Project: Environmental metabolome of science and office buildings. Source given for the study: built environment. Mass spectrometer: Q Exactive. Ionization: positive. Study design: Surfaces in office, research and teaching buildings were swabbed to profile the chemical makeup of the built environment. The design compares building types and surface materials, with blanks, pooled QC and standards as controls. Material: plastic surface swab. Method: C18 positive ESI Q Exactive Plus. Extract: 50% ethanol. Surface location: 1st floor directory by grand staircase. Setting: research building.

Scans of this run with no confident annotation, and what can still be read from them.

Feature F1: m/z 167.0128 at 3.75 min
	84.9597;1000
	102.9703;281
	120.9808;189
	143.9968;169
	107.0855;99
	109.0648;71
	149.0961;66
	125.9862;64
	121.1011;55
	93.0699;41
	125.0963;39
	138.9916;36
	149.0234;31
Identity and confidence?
Likely inorganic or metal-containing ion. (p = 0.80)

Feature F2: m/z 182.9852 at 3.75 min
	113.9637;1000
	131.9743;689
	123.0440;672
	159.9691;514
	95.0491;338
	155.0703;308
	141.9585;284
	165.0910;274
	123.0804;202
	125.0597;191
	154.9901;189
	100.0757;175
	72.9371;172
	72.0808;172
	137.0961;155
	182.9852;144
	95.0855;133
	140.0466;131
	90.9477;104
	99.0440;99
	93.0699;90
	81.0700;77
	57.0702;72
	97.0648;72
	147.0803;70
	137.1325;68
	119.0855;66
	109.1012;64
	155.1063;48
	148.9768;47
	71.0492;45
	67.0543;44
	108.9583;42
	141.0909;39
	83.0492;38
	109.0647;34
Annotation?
Probably not a sample metabolite as such: iron adduct ion, FeC5H7N2O2+. (p = 0.93)

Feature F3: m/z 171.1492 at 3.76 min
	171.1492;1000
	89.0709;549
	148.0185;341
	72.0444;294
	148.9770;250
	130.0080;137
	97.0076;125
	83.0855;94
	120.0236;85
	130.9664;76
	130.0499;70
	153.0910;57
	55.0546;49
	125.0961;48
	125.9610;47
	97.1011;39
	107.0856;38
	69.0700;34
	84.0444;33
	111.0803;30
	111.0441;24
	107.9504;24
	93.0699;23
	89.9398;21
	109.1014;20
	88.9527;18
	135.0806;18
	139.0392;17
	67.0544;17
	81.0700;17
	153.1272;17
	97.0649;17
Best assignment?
Fragment formulas: 89.0709 C3H9N2O+, 72.0444 C3H6NO+. Tentatively 3-Cyclohexyl-1,1-dimethylurea, CN(C)C(=O)NC1CCCCC1 or a related isomer (C9H18N2O, [M+H]+).

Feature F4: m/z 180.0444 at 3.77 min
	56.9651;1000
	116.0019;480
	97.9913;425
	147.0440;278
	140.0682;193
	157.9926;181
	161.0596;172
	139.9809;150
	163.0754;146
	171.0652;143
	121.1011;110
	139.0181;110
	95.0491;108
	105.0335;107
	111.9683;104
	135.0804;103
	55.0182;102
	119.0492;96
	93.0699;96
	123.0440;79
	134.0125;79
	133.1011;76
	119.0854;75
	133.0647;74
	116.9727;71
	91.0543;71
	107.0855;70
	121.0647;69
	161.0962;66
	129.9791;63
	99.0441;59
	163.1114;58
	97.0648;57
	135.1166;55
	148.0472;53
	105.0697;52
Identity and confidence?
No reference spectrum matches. No formula scored well. Small ions: 105.0697 C8H9+, 55.0182 C3H3O+.

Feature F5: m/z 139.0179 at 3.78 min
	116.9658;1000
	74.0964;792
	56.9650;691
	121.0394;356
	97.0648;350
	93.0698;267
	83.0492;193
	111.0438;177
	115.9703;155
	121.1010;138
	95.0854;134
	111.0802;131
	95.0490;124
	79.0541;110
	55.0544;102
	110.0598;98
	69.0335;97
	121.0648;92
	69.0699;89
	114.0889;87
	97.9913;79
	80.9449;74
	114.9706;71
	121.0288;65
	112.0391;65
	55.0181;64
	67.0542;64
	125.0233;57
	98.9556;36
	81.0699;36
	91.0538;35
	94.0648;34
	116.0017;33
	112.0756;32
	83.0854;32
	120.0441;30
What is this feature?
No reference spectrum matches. No formula scored well.

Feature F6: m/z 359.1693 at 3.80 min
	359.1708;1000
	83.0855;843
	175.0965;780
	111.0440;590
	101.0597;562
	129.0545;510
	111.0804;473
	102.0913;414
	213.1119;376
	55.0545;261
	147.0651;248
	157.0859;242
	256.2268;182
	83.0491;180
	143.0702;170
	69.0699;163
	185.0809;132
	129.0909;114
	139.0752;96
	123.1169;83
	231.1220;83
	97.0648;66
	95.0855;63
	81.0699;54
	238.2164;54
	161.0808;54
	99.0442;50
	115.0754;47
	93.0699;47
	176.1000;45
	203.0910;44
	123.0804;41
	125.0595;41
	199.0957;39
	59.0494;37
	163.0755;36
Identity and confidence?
Assigned ions: 175.0965 C8H15O4+, 111.0440 C6H7O2+, 83.0855 C6H11+. Tentative composition C17H27O8+. (p = 0.78)

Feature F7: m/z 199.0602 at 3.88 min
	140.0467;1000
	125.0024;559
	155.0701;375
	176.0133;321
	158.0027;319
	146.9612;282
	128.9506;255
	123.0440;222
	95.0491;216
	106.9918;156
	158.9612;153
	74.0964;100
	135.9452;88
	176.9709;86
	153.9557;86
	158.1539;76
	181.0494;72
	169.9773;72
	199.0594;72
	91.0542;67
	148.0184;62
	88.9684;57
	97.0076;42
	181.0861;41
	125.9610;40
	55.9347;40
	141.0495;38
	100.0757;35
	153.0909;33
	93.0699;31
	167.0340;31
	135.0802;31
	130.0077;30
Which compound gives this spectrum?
Assigned ions: 181.0494 C9H9O4+, 155.0701 C8H11O3+, 123.0440 C7H7O2+, 95.0491 C6H7O+. C9H11O5+; most likely C9H10O5 as [M+H]+. No structure assigned.

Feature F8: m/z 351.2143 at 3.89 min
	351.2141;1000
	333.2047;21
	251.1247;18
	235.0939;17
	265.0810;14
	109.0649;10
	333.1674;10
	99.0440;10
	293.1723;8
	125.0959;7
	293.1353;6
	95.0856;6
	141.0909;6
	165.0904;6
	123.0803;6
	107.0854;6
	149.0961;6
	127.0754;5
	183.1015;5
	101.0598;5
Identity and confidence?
Assigned ions: 251.1247 C12H20NaO4+, 235.0939 C11H16NaO4+. Tentative composition C18H32NaO5+. (p = 0.61)

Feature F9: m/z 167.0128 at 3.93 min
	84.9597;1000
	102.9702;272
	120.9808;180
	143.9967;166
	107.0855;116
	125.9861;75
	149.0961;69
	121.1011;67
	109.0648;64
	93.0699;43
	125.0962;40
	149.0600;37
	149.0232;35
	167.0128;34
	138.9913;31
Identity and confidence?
Likely inorganic or metal-containing ion. (p = 0.80)

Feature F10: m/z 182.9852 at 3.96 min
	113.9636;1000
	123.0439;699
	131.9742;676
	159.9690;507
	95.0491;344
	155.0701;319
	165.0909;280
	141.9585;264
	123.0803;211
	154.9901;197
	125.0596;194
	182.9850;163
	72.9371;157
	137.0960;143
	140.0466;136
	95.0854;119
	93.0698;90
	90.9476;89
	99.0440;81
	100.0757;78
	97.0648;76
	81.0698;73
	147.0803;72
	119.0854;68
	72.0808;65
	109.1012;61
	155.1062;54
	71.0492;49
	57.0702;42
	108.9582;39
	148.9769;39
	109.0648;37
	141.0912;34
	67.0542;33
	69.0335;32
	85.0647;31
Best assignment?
Probably not a sample metabolite as such: iron adduct ion, FeC5H7N2O2+. (p = 0.88)

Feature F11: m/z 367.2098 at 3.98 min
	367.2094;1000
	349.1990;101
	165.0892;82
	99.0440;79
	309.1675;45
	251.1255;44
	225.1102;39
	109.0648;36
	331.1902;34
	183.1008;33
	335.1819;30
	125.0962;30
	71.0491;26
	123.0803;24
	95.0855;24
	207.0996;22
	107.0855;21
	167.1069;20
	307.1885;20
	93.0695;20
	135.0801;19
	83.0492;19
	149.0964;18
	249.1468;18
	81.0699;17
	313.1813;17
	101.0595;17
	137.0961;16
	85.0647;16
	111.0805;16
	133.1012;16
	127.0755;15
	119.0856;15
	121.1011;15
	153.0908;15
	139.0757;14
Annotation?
Tentative composition C20H31O6+. A better scan would help confirm this. (p = 0.86)

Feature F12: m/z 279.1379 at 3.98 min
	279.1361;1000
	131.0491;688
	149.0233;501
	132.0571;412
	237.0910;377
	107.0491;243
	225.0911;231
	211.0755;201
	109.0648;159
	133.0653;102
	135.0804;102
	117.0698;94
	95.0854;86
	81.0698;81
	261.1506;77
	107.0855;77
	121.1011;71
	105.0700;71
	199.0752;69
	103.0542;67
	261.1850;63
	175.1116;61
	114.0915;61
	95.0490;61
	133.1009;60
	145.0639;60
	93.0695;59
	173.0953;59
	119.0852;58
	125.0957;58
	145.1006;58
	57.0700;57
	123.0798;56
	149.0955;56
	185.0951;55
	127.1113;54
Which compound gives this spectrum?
Assigned ions: 237.0910 C16H13O2+, 131.0491 C9H7O+. Tentative composition C19H19O2+. Possibly formed in the source. (p = 0.72)

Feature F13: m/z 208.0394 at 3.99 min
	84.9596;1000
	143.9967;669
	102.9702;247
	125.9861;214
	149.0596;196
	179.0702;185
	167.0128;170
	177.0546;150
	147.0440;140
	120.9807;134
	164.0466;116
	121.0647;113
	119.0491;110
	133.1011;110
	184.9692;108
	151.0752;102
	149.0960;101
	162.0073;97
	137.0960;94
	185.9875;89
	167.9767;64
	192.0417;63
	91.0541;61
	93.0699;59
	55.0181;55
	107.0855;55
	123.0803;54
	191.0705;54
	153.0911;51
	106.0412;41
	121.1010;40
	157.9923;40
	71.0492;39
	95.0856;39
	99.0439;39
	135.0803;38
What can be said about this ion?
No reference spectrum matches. No formula scored well. Small ions: 55.0181 C3H3O+.

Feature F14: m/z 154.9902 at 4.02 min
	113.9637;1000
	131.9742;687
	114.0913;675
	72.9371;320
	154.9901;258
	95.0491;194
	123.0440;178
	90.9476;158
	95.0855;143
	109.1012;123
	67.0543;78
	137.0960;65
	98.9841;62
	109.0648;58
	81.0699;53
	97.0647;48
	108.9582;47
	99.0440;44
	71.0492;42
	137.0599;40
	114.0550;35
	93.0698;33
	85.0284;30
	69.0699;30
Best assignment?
Probably not a sample metabolite as such: iron adduct ion, FeC4H7N2O+. (p = 0.93)

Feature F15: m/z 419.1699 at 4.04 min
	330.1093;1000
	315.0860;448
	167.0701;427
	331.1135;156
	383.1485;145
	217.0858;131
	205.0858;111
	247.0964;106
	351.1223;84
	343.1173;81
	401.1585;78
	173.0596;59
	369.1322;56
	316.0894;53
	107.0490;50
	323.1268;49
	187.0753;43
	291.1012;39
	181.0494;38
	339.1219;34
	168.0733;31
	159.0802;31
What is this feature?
Fragment formulas: 383.1485 C22H23O6+, 315.0860 C17H15O6+, 167.0701 C9H11O3+. [M+H]+ of C22H26O8; probably syringaresinol, COc1cc(C2OCC3C(c4cc(OC)c(O)c(OC)c4)OCC23)cc(OC)c1O or a near isomer. (p = 0.80).
Possible structures for C22H26O8 [M+H]+ (probability): syringaresinol, COc1cc(C2OCC3C(c4cc(OC)c(O)c(OC)c4)OCC23)cc(OC)c1O: 0.34; not listed: 0.66

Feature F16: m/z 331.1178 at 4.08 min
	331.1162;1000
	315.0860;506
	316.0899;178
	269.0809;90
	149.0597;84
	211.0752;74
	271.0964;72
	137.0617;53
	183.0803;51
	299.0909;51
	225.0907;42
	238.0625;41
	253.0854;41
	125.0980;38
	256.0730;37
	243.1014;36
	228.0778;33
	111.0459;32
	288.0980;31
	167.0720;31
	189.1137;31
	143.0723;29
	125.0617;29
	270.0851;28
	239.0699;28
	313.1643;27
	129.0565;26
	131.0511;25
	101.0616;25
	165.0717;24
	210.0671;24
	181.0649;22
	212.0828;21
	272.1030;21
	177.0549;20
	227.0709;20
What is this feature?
Main product ions: 315.0860 C17H15O6+, 271.0964 C16H15O4+, 269.0809 C16H13O4+, 211.0752 C14H11O2+, 183.0803 C13H11O+, 149.0597 C9H9O2+. C18H19O6+; most likely C18H18O6 as [M+H]+. No structure assigned. (p = 0.89)
